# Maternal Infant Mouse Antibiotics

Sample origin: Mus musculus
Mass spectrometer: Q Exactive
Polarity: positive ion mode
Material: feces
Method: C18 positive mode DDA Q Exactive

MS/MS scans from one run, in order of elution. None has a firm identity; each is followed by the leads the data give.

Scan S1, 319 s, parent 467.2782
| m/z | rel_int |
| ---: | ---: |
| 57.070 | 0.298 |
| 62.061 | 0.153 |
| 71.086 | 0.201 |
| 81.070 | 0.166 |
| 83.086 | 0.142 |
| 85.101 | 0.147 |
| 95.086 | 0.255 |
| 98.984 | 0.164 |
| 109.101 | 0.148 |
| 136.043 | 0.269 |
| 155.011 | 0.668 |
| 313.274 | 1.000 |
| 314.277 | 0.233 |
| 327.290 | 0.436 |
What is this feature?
Ion formula probably C22H44O8P+.
Assigned peaks: 57.070 C4H9+ | 71.086 C5H11+ | 81.070 C6H9+ | 83.086 C6H11+ | 85.101 C6H13+ | 95.086 C7H11+ | 98.984 H4O4P+ | 109.101 C8H13+ | 155.011 C3H8O5P+ | 313.274 C19H37O3+ | 327.290 C20H39O3+

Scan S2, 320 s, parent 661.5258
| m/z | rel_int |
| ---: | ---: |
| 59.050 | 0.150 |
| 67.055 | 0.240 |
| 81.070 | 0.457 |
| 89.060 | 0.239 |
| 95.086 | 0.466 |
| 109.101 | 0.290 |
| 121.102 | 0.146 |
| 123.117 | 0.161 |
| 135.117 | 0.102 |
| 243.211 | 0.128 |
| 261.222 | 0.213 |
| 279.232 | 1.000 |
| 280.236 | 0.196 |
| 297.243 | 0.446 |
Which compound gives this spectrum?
Formula candidates: C37H73O9+, score 0.88. Top candidate: [M+H]+ of C37H72O9. Under C37H73O9+: assigned ions: 297.243 C18H33O3+, 279.232 C18H31O2+, 261.222 C18H29O+, 243.211 C18H27+, 135.117 C10H15+, 123.117 C9H15+, 109.101 C8H13+, 95.086 C7H11+, 81.070 C6H9+, 67.055 C5H7+, 59.050 C3H7O+.

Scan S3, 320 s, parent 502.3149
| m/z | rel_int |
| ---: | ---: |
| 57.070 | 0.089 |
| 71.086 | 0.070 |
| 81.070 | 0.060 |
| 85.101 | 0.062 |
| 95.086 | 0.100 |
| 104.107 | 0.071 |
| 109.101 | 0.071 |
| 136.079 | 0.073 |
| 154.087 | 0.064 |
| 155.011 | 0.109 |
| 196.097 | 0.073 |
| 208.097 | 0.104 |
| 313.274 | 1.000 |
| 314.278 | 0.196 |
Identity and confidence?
Probably LPG 16:0, C22H45O9P, as [M+NH4]+.
Assigned peaks: 57.070 C4H9+ | 71.086 C5H11+ | 81.070 C6H9+ | 85.101 C6H13+ | 95.086 C7H11+ | 109.101 C8H13+ | 154.087 C8H12NO2+ | 155.011 C3H8O5P+ | 196.097 C10H14NO3+ | 208.097 C11H14NO3+ | 313.274 C19H37O3+

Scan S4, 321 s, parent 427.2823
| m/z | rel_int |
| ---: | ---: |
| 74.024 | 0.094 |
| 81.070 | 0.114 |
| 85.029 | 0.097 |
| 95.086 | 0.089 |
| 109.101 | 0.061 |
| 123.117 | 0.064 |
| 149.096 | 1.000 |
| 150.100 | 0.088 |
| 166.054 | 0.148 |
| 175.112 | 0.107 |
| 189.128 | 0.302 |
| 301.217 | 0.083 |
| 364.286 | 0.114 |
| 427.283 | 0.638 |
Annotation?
Ion C25H40NaO4+, likely [M+Na]+ of C25H40O4; structure open.
Assigned peaks: 81.070 C6H9+ | 85.029 C4H5O2+ | 95.086 C7H11+ | 109.101 C8H13+ | 123.117 C9H15+ | 149.096 C10H13O+ | 175.112 C12H15O+ | 189.128 C13H17O+ | 301.217 C20H29O2+ | 427.283 C25H40NaO4+ (precursor)

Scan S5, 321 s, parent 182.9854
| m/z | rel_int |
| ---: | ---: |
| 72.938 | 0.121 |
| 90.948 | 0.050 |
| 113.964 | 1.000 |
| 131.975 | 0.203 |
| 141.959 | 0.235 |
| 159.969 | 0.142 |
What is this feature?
Reads as inorganic or metal-containing ion.

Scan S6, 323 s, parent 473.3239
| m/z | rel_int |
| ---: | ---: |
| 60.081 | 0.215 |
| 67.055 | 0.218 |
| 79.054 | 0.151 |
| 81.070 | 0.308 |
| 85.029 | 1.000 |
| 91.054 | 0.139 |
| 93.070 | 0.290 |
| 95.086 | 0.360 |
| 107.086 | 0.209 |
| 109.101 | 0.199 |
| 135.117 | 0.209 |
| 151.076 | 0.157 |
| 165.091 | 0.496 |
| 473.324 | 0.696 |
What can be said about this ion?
Ion C27H46NaO5+, likely [M+Na]+ of C27H46O5; structure open.
Assigned peaks: 67.055 C5H7+ | 79.054 C6H7+ | 81.070 C6H9+ | 85.029 C4H5O2+ | 91.054 C7H7+ | 93.070 C7H9+ | 95.086 C7H11+ | 107.086 C8H11+ | 109.101 C8H13+ | 135.117 C10H15+ | 151.076 C9H11O2+ | 165.091 C10H13O2+ | 473.324 C27H46NaO5+ (precursor)

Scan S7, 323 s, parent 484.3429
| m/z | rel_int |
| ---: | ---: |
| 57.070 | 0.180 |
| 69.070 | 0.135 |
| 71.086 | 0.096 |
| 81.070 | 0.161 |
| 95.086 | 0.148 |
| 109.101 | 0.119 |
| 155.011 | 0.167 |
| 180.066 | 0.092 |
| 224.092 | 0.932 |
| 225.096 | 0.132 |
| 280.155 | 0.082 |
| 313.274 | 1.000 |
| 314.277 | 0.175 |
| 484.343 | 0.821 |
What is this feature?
Formula candidates: C30H46NO4+, score 0.70. Under C30H46NO4+: main product ions: 313.274 C19H37O3+, 280.155 C15H22NO4+, 224.092 C11H14NO4+, 180.066 C9H10NO3+, 109.101 C8H13+, 95.086 C7H11+, 81.070 C6H9+, 71.086 C5H11+, 69.070 C5H9+, 57.070 C4H9+.

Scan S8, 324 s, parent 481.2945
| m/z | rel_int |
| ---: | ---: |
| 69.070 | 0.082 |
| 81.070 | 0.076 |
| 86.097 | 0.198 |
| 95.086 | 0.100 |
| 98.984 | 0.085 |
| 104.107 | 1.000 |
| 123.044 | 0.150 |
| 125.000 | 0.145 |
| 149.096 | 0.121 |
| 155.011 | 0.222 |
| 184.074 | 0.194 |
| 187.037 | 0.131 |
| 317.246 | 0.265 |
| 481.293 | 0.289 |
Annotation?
Low-mass fragments fit 149.096 C10H13O+, 123.044 C7H7O2+, 104.107 C5H14NO+, 95.086 C7H11+, 86.097 C5H12N+, 81.070 C6H9+, 69.070 C5H9+.
